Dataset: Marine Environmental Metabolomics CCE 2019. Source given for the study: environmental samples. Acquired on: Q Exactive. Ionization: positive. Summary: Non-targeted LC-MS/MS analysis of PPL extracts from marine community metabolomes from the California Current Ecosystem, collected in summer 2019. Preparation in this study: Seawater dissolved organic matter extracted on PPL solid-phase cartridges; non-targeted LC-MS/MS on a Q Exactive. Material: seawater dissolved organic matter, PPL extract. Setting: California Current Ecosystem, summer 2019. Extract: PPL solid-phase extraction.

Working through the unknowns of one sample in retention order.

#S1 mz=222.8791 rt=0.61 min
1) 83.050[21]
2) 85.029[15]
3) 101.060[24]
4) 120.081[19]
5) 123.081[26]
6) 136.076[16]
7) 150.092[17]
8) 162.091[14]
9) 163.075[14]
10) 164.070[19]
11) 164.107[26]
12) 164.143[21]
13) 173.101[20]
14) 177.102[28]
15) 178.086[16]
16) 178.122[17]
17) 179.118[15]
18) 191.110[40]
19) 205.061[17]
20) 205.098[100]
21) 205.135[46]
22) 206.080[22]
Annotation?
No annotation.

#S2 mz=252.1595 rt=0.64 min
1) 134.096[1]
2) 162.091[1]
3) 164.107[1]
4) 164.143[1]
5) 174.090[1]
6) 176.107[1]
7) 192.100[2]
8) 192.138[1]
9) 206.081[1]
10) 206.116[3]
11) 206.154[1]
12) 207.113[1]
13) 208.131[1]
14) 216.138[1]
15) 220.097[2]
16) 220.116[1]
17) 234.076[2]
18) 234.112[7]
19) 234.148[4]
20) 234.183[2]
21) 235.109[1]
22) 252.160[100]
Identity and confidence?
Tentative composition C14H22NO3+.

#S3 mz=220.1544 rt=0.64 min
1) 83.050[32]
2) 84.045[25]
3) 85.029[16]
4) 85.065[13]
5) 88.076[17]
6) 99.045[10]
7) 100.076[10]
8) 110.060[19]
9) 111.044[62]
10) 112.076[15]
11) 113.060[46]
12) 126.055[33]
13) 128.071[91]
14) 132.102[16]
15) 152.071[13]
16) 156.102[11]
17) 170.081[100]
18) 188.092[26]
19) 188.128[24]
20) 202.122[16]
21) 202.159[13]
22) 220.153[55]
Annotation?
C10H22NO4+; most likely C10H21NO4 as [M+H]+. No structure assigned. Confidence 0.77.
Peak formulas, by exact mass: 220.153 precursor; 188.128 C9H18NO3+ loss of CH4O; 156.102 C8H14NO2+ loss of C2H8O2; 132.102 C6H14NO2+ loss of C4H8O2; 113.060 C6H9O2+ loss of C4H13NO2; 112.076 C6H10NO+ loss of C4H12O3; 111.044 C6H7O2+ loss of C4H15NO2; 110.060 C6H8NO+ loss of C4H14O3; 100.076 C5H10NO+ loss of C5H12O3; 99.045 C5H7O2+ loss of C5H15NO2; 88.076 C4H10NO+ loss of C6H12O3; 85.065 C5H9O+ loss of C5H13NO3; 85.029 C4H5O2+ loss of C6H17NO2; 84.045 C4H6NO+ loss of C6H16O3; 83.050 C5H7O+ loss of C5H15NO3

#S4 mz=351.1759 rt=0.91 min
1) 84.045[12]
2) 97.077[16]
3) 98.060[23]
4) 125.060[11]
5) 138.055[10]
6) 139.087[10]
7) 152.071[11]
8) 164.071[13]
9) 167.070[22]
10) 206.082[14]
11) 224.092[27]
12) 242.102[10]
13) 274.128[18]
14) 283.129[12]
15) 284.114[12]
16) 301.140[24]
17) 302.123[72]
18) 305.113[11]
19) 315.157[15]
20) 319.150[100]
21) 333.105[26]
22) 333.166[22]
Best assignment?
C14H27N2O8+; most likely C14H26N2O8 as [M+H]+. No structure assigned. Class: Organooxygen compounds. Confidence 0.94.
Peak formulas, by exact mass: 333.166 C14H25N2O7+ loss of H2O; 315.157 C14H23N2O6+ loss of 2 H2O; 301.140 C13H21N2O6+ loss of CH6O2; 284.114 C13H18NO6+ loss of CH9NO2; 283.129 C13H19N2O5+ loss of CH8O3; 242.102 C11H16NO5+ loss of C3H11NO3; 224.092 C11H14NO4+ loss of C3H13NO4; 206.082 C11H12NO3+ loss of C3H15NO5; 167.070 C9H11O3+ loss of C5H16N2O5; 164.071 C9H10NO2+ loss of C5H17NO6; 152.071 C8H10NO2+ loss of C6H17NO6; 139.087 C7H11N2O+; 138.055 C7H8NO2+; 125.060 C7H9O2+; 98.060 C5H8NO+; 97.077 C5H9N2+; 84.045 C4H6NO+

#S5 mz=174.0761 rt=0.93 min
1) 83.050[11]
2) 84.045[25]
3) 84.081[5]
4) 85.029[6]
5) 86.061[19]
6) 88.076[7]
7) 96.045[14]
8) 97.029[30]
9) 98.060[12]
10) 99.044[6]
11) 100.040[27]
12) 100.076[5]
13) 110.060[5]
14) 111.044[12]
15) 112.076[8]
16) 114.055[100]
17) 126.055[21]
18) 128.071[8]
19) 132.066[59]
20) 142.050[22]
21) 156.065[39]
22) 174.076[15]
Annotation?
Composition C7H12NO4+; not identified further. A better scan would help confirm this. Confidence 0.98.
Peak formulas, by exact mass: 174.076 precursor; 156.065 C7H10NO3+ loss of H2O; 142.050 C6H8NO3+ loss of CH4O; 132.066 C5H10NO3+ loss of C2H2O; 128.071 C6H10NO2+ loss of CH2O2; 126.055 C6H8NO2+ loss of CH4O2; 114.055 C5H8NO2+ loss of C2H4O2; 112.076 C6H10NO+ loss of CH2O3; 111.044 C6H7O2+ loss of CH5NO2; 110.060 C6H8NO+ loss of CH2O2 + H2O; 100.076 C5H10NO+ loss of C2H2O3; 100.040 C4H6NO2+ loss of C3H6O2; 99.044 C5H7O2+ loss of C2H5NO2; 98.060 C5H8NO+ loss of C2H4O3; 97.029 C5H5O2+ loss of C2H7NO2; 96.045 C5H6NO+ loss of C2H6O3; 88.076 C4H10NO+ loss of C3H2O3; 86.061 C4H8NO+ loss of C3H4O3; 85.029 C4H5O2+ loss of C3H7NO2; 84.081 C5H10N+ loss of C2H2O4; 84.045 C4H6NO+ loss of C3H6O3; 83.050 C5H7O+ loss of C2H5NO3

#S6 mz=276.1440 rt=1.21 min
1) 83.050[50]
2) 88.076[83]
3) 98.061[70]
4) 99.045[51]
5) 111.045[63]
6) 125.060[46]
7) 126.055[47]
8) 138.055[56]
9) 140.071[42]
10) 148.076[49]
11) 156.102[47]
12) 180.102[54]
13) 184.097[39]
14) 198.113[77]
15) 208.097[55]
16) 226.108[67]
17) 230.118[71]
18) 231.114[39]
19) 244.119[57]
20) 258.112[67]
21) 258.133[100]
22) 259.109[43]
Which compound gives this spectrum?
Tentative composition C12H22NO6+. Confidence 0.88.
Peak formulas, by exact mass: 244.119 C11H18NO5+ loss of CH4O; 226.108 C11H16NO4+ loss of CH6O2; 208.097 C11H14NO3+ loss of CH8O3; 198.113 C10H16NO3+ loss of C2H6O3; 184.097 C9H14NO3+ loss of C3H8O3; 156.102 C8H14NO2+ loss of C4H8O4; 148.076 C9H10NO+ loss of C3H12O5; 140.071 C7H10NO2+ loss of C5H12O4; 138.055 C7H8NO2+ loss of C5H14O4; 126.055 C6H8NO2+ loss of C6H14O4; 125.060 C7H9O2+ loss of C5H13NO4; 111.045 C6H7O2+ loss of C6H15NO4; 99.045 C5H7O2+ loss of C7H15NO4; 98.061 C5H8NO+ loss of C7H14O5; 88.076 C4H10NO+ loss of C8H12O5; 83.050 C5H7O+ loss of C7H15NO5
Ranked candidates for C12H21NO6 [M+H]+: COC1OC2COC(C)(C)OC2C(O)C1NC(C)=O (0.15); CCCOCC12COC(O1)C(NC(C)=O)C(O)C2O (0.06); none of these (0.79)

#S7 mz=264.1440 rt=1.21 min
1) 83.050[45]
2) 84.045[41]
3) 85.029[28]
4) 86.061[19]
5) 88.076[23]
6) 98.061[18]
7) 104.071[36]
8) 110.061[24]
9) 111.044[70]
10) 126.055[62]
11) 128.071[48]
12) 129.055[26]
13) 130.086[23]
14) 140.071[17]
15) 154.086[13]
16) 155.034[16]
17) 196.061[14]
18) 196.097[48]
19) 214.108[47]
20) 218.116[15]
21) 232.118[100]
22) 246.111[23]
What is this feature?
C11H22NO6+; most likely C11H21NO6 as [M+H]+. No structure assigned. Class: Organooxygen compounds. Confidence 0.96.
Peak formulas, by exact mass: 214.108 C10H16NO4+ loss of CH6O2; 196.097 C10H14NO3+ loss of CH8O3; 154.086 C8H12NO2+ loss of C3H10O4; 140.071 C7H10NO2+ loss of C4H12O4; 130.086 C6H12NO2+ loss of C5H10O4; 129.055 C6H9O3+ loss of C5H13NO3; 128.071 C6H10NO2+ loss of C5H12O4; 126.055 C6H8NO2+ loss of C5H14O4; 111.044 C6H7O2+ loss of C5H15NO4; 110.061 C6H8NO+ loss of C5H14O5; 104.071 C4H10NO2+ loss of C7H12O4; 98.061 C5H8NO+ loss of C6H14O5; 88.076 C4H10NO+ loss of C7H12O5; 86.061 C4H8NO+ loss of C7H14O5; 85.029 C4H5O2+ loss of C7H17NO4; 84.045 C4H6NO+ loss of C7H16O5; 83.050 C5H7O+ loss of C6H15NO5

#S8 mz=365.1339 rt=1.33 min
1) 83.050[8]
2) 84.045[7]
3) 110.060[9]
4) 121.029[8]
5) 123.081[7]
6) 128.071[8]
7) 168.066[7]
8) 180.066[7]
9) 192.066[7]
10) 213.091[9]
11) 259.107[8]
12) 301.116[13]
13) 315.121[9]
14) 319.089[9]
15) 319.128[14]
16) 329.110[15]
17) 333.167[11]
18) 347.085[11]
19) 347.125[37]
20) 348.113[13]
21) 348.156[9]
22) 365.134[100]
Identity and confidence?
C17H21N2O7+; most likely C17H20N2O7 as [M+H]+. No structure assigned. Confidence 0.72.
Peak formulas, by exact mass: 365.134 precursor; 347.125 C17H19N2O6+ loss of H2O; 301.116 C13H19NO7+•; 213.091 C14H13O2+ loss of C3H8N2O5; 192.066 C10H10NO3+ loss of C7H11NO4; 180.066 C9H10NO3+ loss of C8H11NO4; 168.066 C8H10NO3+ loss of C9H11NO4; 128.071 C6H10NO2+; 123.081 C8H11O+; 121.029 C7H5O2+; 110.060 C6H8NO+; 84.045 C4H6NO+; 83.050 C5H7O+

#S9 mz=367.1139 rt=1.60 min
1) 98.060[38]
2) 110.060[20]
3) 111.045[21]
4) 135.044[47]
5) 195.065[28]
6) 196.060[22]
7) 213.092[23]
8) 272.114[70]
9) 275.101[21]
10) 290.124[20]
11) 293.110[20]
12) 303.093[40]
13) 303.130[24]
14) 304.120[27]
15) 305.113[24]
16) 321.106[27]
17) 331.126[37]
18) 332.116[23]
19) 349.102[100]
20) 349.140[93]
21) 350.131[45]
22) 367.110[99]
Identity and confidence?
Tentative composition C16H19N2O8+. A better scan would help confirm this.

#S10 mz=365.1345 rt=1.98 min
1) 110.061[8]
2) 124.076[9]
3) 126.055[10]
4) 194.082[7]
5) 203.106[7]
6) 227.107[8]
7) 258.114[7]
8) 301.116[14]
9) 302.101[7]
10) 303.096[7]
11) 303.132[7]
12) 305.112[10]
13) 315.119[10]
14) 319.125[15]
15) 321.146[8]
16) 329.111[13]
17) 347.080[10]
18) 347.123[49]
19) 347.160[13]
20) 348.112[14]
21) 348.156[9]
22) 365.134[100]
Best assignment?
Tentative composition C17H21N2O7+. A better scan would help confirm this.

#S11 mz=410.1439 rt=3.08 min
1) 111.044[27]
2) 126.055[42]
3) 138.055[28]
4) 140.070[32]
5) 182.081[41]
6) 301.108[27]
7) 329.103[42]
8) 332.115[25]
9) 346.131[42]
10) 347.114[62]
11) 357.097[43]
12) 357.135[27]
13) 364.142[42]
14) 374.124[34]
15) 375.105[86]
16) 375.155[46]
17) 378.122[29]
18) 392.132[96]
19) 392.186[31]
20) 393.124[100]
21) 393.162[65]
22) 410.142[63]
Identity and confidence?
Tentative composition C19H24NO9+. A better scan would help confirm this.

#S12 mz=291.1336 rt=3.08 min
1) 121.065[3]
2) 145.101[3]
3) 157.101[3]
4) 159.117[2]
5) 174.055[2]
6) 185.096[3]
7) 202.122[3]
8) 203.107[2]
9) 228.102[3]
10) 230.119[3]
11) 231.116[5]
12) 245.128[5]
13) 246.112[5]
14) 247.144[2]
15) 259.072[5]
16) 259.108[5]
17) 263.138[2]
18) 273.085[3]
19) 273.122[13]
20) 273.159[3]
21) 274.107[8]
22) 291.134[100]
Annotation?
Composition C15H19N2O4+; not identified further. Confidence 0.99.
Peak formulas, by exact mass: 291.134 precursor; 274.107 C15H16NO4+ loss of NH3; 259.108 C14H15N2O3+ loss of CH4O; 247.144 C14H19N2O2+ loss of CO2; 230.119 C14H16NO2+ loss of CH3NO2; 228.102 C14H14NO2+ loss of CH5NO2; 203.107 C13H15O2+ loss of C2H4N2O2; 185.096 C13H13O+ loss of C2H6N2O3; 174.055 C10H8NO2+ loss of C5H11NO2; 159.117 C12H15+ loss of C3H4N2O4; 157.101 C12H13+ loss of C3H6N2O4; 145.101 C11H13+ loss of C4H6N2O4; 121.065 C8H9O+ loss of C7H10N2O3

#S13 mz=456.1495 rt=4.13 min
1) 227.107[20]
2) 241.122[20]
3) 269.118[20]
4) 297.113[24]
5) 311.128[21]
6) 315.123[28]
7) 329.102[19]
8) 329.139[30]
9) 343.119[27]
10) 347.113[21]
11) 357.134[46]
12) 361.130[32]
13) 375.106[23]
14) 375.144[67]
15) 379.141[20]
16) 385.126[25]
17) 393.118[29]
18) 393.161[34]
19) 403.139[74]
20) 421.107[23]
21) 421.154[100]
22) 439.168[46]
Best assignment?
Tentative composition C20H26NO11+.

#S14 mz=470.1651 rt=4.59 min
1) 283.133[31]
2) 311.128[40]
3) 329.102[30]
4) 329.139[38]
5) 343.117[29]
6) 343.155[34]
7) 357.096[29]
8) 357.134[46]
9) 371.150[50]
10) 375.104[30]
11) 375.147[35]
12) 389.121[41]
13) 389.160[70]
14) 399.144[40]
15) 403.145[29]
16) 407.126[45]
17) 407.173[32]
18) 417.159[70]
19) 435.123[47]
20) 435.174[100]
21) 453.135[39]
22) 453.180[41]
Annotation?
Tentative composition C21H28NO11+. Another ion of the same compound would help confirm this.

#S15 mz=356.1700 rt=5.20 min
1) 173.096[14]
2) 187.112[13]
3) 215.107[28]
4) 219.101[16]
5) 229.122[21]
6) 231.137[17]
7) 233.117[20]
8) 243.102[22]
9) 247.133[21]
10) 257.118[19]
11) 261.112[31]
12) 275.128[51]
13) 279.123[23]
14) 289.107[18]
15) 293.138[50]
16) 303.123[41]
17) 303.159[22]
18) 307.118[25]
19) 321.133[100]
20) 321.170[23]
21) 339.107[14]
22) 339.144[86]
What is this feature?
C17H26NO7+; most likely C17H22O7 as [M+NH4]+. No structure assigned. Confidence 0.98.
Peak formulas, by exact mass: 339.144 C17H23O7+ loss of NH3; 307.118 C16H19O6+ loss of CH7NO; 303.123 C17H19O5+ loss of 2 H2O + NH3; 293.138 C16H21O5+ loss of CH5NO2; 289.107 C16H17O5+ loss of CH9NO2; 279.123 C15H19O5+ loss of C2H7NO2; 275.128 C16H19O4+ loss of CH7NO3; 261.112 C15H17O4+ loss of C2H9NO3; 257.118 C16H17O3+ loss of CH9NO4; 247.133 C15H19O3+ loss of C2H7NO4; 243.102 C15H15O3+ loss of C2H11NO4; 233.117 C14H17O3+ loss of C3H9NO4; 229.122 C15H17O2+ loss of C2H9NO5; 219.101 C13H15O3+ loss of C4H11NO4; 215.107 C14H15O2+ loss of C3H11NO5; 187.112 C13H15O+ loss of C4H11NO6; 173.096 C12H13O+ loss of C5H13NO6

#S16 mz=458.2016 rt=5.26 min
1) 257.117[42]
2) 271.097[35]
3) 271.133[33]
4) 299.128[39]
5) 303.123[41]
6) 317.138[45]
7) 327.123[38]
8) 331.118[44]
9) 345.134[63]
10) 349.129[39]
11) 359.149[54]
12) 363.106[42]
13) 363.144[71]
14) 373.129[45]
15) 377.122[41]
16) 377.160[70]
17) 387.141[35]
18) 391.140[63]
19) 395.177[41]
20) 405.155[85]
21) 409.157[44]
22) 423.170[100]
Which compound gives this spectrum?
C21H32NO10+; most likely C21H28O10 as [M+NH4]+. No structure assigned.

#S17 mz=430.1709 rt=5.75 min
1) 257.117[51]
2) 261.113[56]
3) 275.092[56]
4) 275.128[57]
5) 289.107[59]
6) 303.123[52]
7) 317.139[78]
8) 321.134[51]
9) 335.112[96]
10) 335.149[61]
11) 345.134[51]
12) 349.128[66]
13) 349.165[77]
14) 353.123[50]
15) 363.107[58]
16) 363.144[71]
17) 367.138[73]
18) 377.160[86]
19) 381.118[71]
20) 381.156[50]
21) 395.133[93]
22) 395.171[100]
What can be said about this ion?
C19H28NO10+; most likely C19H24O10 as [M+NH4]+. No structure assigned.

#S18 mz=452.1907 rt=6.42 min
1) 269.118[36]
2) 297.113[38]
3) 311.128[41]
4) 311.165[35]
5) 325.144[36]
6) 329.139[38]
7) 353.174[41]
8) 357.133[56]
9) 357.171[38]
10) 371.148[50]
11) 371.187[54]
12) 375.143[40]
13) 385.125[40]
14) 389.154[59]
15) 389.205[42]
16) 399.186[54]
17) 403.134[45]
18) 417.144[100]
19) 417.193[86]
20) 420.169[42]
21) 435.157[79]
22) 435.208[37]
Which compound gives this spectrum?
C22H30NO9+; most likely C22H26O9 as [M+NH4]+. No structure assigned.

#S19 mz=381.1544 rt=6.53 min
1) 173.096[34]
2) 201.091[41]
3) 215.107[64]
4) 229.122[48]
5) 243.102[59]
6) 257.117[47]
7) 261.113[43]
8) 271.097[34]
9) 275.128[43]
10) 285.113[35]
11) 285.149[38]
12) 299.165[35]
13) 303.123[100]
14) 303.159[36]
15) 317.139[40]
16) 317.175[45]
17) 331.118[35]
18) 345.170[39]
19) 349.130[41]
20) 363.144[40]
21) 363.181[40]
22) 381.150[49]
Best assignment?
C19H25O8+; most likely C19H24O8 as [M+H]+. No structure assigned. Confidence 0.89.
Peak formulas, by exact mass: 349.130 C18H21O7+ loss of CH4O; 331.118 C18H19O6+ loss of CH6O2; 317.139 C18H21O5+ loss of CH2O2 + H2O; 303.123 C17H19O5+ loss of C2H6O3; 285.149 C18H21O3+ loss of CH4O5; 285.113 C17H17O4+ loss of C2H8O4; 275.128 C16H19O4+ loss of C3H6O4; 271.097 C16H15O4+ loss of C3H10O4; 261.113 C15H17O4+ loss of C4H8O4; 257.117 C16H17O3+ loss of C3H8O5; 243.102 C15H15O3+ loss of C4H10O5; 229.122 C15H17O2+ loss of C4H8O6; 215.107 C14H15O2+ loss of C5H10O6; 201.091 C13H13O2+ loss of C6H12O6; 173.096 C12H13O+

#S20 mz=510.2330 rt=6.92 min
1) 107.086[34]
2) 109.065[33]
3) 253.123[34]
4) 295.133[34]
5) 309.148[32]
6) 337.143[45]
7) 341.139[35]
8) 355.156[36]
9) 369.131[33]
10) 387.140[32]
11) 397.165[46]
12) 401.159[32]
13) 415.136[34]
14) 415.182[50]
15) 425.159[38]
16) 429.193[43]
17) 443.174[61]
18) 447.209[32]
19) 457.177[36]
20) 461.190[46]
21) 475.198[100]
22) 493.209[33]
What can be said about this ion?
C25H36NO10+; most likely C25H32O10 as [M+NH4]+. No structure assigned.

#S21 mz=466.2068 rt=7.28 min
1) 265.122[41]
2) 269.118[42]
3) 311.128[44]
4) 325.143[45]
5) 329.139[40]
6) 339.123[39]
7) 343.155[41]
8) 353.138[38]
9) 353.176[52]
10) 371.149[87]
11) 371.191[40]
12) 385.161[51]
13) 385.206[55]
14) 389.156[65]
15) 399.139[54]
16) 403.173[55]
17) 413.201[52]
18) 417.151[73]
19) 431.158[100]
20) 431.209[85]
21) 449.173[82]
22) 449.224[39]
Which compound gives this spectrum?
C23H32NO9+; most likely C23H28O9 as [M+NH4]+. No structure assigned.

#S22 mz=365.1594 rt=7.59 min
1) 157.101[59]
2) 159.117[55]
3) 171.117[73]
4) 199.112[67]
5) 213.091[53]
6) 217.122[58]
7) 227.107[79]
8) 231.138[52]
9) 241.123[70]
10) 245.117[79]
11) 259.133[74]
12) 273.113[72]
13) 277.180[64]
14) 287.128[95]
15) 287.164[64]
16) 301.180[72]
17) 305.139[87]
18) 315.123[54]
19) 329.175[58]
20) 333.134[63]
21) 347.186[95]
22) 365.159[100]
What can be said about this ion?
C19H25O7+; most likely C19H24O7 as [M+H]+. No structure assigned. Confidence 0.73.
Peak formulas, by exact mass: 365.159 precursor; 333.134 C18H21O6+ loss of CH4O; 315.123 C18H19O5+ loss of CH6O2; 305.139 C17H21O5+ loss of C2H4O2; 287.164 C18H23O3+ loss of CH2O4; 287.128 C17H19O4+ loss of C2H6O3; 277.180 C17H25O3+ loss of C2O4; 273.113 C16H17O4+ loss of C3H8O3; 259.133 C16H19O3+ loss of C3H6O4; 241.123 C16H17O2+ loss of C3H8O5; 227.107 C15H15O2+ loss of C4H10O5; 217.122 C14H17O2+ loss of C5H8O5; 213.091 C14H13O2+ loss of C5H12O5; 199.112 C14H15O+ loss of C5H10O6; 171.117 C13H15+ loss of C6H10O7; 159.117 C12H15+; 157.101 C12H13+
